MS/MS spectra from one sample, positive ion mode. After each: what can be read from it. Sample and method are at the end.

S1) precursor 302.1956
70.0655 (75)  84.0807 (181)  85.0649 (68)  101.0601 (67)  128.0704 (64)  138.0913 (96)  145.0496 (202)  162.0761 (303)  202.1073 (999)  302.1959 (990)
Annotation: Fragment formulas: 202.1073 C9H16NO4+, 162.0761 C6H12NO4+. Likely CC1(C)CC(O)CC(C)(C)N1CCOC(=O)CCC(=O)O (C15H27NO5, [M+H]+). Confidence 0.70. RT = 32 s.
Chance of each structure for C15H27NO5 [M+H]+: CC1(C)CC(O)CC(C)(C)N1CCOC(=O)CCC(=O)O (70%) | something else (30%)

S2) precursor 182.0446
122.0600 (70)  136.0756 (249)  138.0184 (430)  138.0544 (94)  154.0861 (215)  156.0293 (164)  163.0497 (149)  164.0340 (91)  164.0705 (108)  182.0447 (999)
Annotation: Losses from the precursor: H2O to 164.0340, CO2 to 138.0544. Main product ions: 156.0293 C6H6NO4+, 138.0184 C6H4NO3+. Ion formula probably C8H8NO4+. Confidence 0.62. RT = 32 s

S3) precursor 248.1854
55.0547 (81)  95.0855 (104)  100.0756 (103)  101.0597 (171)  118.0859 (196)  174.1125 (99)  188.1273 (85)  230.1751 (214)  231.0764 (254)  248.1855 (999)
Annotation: Losses from the precursor: H2O to 230.1751. The ion is C12H26NO4+. Confidence 0.95. RT = 32 s

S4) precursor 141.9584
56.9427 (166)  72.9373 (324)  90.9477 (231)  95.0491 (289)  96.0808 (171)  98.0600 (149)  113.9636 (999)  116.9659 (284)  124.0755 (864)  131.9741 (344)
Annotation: Likely iron adduct ion: FeC3H4NO2+. Confidence 0.90. RT = 33 s

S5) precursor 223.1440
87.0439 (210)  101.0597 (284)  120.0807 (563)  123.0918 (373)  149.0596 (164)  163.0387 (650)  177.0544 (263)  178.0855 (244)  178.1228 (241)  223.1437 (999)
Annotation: Losses from the precursor: CH3NO to 178.1228, C2H7N to 178.0855. Ion formula probably C12H19N2O2+. Confidence 0.62. RT = 33 s

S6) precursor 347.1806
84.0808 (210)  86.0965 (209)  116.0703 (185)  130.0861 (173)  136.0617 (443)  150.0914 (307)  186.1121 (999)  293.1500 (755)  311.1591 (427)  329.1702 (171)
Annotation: Losses from the precursor: H2O to 329.1702, 2 H2O to 311.1591, 3 H2O to 293.1500. Ion C15H27N2O7+, likely [M+H]+ of C15H26N2O7; structure open. Confidence 0.74. RT = 34 s

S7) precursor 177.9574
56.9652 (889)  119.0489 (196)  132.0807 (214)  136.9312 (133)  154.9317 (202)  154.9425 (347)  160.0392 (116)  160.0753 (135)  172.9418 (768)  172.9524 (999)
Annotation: Reads as inorganic or metal-containing ion. This scan alone may not settle the call. Confidence 0.78. RT = 35 s

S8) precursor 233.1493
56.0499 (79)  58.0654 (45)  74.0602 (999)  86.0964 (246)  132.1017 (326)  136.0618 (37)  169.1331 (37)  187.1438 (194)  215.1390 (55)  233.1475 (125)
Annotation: Losses from the precursor: CH2O2 to 187.1438. Fragment formulas: 132.1017 C6H14NO2+, 74.0602 C3H8NO+. Ion C10H21N2O4+, likely [M+H]+ of C10H20N2O4; structure open. Confidence 0.98. RT = 35 s.
Chance of each structure for C10H20N2O4 [M+H]+: Threonylleucine, CC(C)CC(NC(=O)C(N)C(C)O)C(=O)O (30%) | Thr-Ile, CCC(C)C(NC(=O)C(N)C(C)O)C(=O)O (10%) | something else (60%)

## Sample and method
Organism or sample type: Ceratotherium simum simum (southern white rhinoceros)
Acquired on: Q Exactive
This injection: extract: methanol-water (1:1); sex: female; latitude and longitude as deposited: 32.88 N, 117.23 W; setting: zoo; health: healthy; method: C18 reverse phase, positive ESI, Q Exactive; material: feces
Study: SD Zoo - Rhino fecal samples 2019
